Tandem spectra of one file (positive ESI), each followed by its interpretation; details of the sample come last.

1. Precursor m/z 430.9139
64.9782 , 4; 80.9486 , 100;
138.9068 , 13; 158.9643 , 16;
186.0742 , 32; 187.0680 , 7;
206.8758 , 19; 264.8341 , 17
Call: Reads as inorganic or metal-containing ion. It comes off at 43 s.

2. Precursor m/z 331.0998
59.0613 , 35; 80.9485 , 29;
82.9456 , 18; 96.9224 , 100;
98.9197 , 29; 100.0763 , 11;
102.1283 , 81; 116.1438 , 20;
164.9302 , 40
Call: By mass alone: 116.1438 C7H18N+, 102.1283 C6H16N+, 100.0763 C5H10NO+. It comes off at 40 s.

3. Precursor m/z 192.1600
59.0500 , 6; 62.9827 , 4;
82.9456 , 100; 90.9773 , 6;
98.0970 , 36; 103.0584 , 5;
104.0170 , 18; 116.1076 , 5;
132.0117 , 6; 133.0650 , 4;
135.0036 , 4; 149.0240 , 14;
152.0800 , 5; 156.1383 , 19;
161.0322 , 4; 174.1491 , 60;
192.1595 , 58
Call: Losses from the precursor: H2O to 174.1491, 2 H2O to 156.1383. It comes off at 42 s.

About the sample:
Sample origin: Homo sapiens
Method: positive mode (ESI+)
Extract: chloroform/methanol (2:1)
Material: plasma
Title: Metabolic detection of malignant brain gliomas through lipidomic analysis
